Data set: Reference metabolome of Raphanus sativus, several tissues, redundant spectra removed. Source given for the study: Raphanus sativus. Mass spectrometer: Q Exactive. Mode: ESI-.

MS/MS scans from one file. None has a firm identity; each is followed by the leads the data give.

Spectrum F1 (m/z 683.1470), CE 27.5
60.993   164 CHO3-
88.988   1000 C2HO4-
593.150   70
What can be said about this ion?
Tentative composition C29H31O19-. (p = 0.53)

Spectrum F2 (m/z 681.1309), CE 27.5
57.034   100 C3H5O-
59.014   62 C2H3O2-
71.014   143 C3H3O2-
84.022   43
85.030   1000 C4H5O2-
89.025   41 C3H5O3-
111.009   57 C5H3O3-
115.004   109 C4H3O4-
116.989   40
129.020   82 C5H5O4-
133.014   202 C4H5O5-
135.045   58 C8H7O2-
136.017   62
147.030   149 C5H7O5-
151.040   139 C8H7O3-
179.035   64 C9H7O4-
191.020   673 C6H7O7-
193.051   79 C10H9O4-
209.030   641 C6H9O8-
357.137   183
385.077   123
Identity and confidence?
Likely formula C29H30O19 ([M-H]-, ion C29H29O19-). (p = 0.86)

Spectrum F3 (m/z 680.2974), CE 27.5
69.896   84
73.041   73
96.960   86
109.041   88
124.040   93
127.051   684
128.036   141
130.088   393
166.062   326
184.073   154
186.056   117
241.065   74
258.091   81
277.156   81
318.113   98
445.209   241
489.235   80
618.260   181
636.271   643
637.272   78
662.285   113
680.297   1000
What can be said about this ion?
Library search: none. Candidate ion formulas, none certain: C30H41F3N9O4S-, score 0.84; C31H46N5O10S-, score 0.14. If right, neutral C30H42F3N9O4S, [M-H]-. Assuming C30H41F3N9O4S-: peaks explained: 662.285 C30H39F3N9O3S-, 636.271 C28H37F3N9O3S-, 618.260 C28H35F3N9O2S-, 166.062 C7H8N3O2-, 130.088 C6H12NO2-, 127.051 C5H7N2O2-, 124.040 C6H6NO2-, 109.041 C5H5N2O-, 96.960 HO4S-, 73.041 C2H5N2O-.

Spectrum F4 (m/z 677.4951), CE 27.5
81.035   84 C5H5O-
83.050   190 C5H7O-
125.072   12 C6H9N2O-
207.150   13 C12H19N2O-
224.177   27 C12H22N3O-
225.161   125 C12H21N2O2-
242.187   8 C12H24N3O2-
324.266   8 C18H34N3O2-
333.229   8 C17H33O6-
341.292   10 C18H37N4O2-
367.271   9 C19H35N4O3-
433.318   15
450.344   15
451.329   60 C24H43N4O4-
659.488   15 C36H63N6O5- loss of H2O
677.497   1000 precursor
Annotation?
Tentative composition C36H65N6O6-. (p = 0.81)

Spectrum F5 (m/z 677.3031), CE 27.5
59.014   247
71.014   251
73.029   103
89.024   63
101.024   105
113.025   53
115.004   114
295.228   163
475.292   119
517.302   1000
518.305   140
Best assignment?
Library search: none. No confident formula. Low-mass fragments fit 115.004 C4H3O4-, 113.025 C5H5O3-, 101.024 C4H5O3-, 89.024 C3H5O3-, 73.029 C3H5O2-, 71.014 C3H3O2-, 59.014 C2H3O2-.

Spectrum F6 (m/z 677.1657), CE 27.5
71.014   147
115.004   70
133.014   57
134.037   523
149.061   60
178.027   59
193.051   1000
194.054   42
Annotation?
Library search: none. No confident formula. Low-mass fragments fit 115.004 C4H3O4-, 71.014 C3H3O2-.

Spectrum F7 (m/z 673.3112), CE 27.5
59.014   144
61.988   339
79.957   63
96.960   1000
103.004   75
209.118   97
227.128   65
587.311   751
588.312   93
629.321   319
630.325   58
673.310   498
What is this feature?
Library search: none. No confident formula. Low-mass fragments fit 103.004 C3H3O4-, 59.014 C2H3O2-.

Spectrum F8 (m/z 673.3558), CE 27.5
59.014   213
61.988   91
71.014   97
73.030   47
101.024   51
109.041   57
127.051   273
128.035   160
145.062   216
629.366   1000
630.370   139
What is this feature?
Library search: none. Candidate ion formulas, none certain: C32H53N2O13-, score 0.35. Low-mass fragments fit 145.062 C5H9N2O3-, 128.035 C5H6NO3-, 127.051 C5H7N2O2-, 109.041 C5H5N2O-, 101.024 C4H5O3-, 71.014 C3H3O2-, 59.014 C2H3O2-.
